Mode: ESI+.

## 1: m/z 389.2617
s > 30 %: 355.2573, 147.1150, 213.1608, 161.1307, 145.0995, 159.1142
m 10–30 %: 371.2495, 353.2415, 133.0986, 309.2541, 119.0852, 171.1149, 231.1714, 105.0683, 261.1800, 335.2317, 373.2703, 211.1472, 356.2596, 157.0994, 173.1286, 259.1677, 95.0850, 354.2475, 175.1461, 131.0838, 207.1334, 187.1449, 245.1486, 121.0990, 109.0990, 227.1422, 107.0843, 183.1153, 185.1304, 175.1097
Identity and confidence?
Neutral losses: 2 H2O to 353.2415. Fragments with one fitting formula: 173.1286 C8H17N2O2+. Retention 5.1 min.

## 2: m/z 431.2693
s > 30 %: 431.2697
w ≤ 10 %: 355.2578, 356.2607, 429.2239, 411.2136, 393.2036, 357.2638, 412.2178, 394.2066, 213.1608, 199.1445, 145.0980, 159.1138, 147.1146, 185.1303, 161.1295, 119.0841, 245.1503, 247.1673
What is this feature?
Fragments with one fitting formula: 159.1138 C7H15N2O2+, 145.0980 C6H13N2O2+. Retention 5.1 min.

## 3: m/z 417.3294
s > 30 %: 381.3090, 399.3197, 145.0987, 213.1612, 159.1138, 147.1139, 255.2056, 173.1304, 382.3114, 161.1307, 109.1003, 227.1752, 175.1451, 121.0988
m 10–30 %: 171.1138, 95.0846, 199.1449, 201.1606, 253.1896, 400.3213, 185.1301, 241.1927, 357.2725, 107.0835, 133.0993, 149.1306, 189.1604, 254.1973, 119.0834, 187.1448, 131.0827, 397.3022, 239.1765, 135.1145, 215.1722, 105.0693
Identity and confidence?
Neutral losses: H2O to 399.3197, 2 H2O to 381.3090. Fragments with one fitting formula: 171.1138 C8H15N2O2+, 159.1138 C7H15N2O2+. Retention 5.2 min.

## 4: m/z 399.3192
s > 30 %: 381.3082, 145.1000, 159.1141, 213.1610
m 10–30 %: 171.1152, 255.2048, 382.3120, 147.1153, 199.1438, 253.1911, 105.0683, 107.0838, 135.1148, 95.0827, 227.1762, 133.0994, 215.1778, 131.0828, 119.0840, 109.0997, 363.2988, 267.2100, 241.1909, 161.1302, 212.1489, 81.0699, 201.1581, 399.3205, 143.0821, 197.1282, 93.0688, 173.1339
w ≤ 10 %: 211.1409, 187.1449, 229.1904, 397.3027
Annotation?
Neutral losses: H2O to 381.3082, 2 H2O to 363.2988. Fragments with one fitting formula: 143.0821 C6H11N2O2+, 81.0699 C6H9+. Retention 5.2 min.

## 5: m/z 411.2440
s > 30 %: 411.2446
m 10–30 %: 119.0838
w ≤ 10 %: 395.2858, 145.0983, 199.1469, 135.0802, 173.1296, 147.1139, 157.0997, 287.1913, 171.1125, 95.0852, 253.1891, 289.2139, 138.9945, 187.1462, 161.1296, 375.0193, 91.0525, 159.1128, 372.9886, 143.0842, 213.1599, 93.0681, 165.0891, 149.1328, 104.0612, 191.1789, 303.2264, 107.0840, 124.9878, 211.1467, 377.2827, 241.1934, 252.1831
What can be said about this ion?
Fragments with one fitting formula: 159.1128 C7H15N2O2+, 149.1328 C11H17+. Retention 5.6 min.

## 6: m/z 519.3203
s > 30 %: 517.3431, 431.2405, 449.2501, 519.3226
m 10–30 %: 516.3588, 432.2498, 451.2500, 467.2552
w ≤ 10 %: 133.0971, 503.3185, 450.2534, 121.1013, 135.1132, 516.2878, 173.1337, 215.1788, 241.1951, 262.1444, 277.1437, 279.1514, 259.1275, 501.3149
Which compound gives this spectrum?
Fragments with one fitting formula: 135.1132 C5H15N2O2+, 133.0971 C5H13N2O2+, 121.1013 C9H13+. Retention 5.7 min.

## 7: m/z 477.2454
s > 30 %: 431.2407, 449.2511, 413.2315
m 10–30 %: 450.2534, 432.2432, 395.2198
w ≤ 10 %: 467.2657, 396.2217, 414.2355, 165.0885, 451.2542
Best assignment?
Neutral losses: CO to 449.2511, CH2O2 to 431.2407. Retention 5.8 min.

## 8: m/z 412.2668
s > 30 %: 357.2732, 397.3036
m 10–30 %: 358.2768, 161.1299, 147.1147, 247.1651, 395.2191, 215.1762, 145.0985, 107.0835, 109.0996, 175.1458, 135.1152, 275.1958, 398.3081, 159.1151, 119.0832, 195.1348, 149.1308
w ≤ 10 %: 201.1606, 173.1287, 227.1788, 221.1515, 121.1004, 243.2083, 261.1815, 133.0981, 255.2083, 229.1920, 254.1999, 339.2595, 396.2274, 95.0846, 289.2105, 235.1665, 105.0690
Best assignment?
Fragments with one fitting formula: 173.1287 C8H17N2O2+, 133.0981 C5H13N2O2+. Retention 5.9 min.

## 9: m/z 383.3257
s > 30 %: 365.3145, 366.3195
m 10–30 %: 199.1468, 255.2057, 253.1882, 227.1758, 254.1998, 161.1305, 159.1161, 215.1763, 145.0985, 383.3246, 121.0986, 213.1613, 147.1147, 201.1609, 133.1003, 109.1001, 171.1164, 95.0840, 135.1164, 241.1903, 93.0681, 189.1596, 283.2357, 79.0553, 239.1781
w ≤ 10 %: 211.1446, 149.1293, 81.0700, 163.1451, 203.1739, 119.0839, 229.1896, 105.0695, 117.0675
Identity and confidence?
Neutral losses: H2O to 365.3145. Fragments with one fitting formula: 163.1451 C7H19N2O2+, 149.1293 C6H17N2O2+, 81.0700 C6H9+. Retention 5.9 min.

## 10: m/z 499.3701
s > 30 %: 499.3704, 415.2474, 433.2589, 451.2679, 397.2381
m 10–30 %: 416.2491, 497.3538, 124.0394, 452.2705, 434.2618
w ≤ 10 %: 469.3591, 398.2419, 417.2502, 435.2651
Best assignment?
Neutral losses: CH2O to 469.3591. Fragments with one fitting formula: 124.0394 C6H6NO2+. Retention 6.8 min.

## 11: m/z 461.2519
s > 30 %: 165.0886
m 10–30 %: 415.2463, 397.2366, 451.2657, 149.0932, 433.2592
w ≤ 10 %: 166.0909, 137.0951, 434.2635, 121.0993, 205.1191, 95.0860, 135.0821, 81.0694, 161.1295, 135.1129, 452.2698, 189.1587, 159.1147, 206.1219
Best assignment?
Neutral losses: CH2O2 to 415.2463, CH2O2 + H2O to 397.2366. Fragments with one fitting formula: 95.0860 C7H11+. Retention 6.8 min.

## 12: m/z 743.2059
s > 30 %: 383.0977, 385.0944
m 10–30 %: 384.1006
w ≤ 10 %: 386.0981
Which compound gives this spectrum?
Best ion formula, uncertain: C32H39O20+. Retention 7.0 min.
Peak assignments: 383.0977 = C17H19O10+

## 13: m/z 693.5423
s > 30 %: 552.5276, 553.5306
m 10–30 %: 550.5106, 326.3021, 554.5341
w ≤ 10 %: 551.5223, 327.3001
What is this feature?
Likely inorganic or metal-containing ion. A better scan would help confirm this. Retention 7.1 min.

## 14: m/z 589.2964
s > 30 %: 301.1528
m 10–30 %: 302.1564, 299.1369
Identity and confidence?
No annotation. Retention 8.8 min.

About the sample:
Sample origin: Homo sapiens
Acquired on: maXis
Preparation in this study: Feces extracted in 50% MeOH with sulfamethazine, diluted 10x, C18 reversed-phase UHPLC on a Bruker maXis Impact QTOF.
Run details: treatment: no buffer; clinical group: HIV infection with opioid and methamphetamine addiction; extract: 50% methanol; method: C18 RP-UHPLC, Bruker maXis Impact; material: feces
Project: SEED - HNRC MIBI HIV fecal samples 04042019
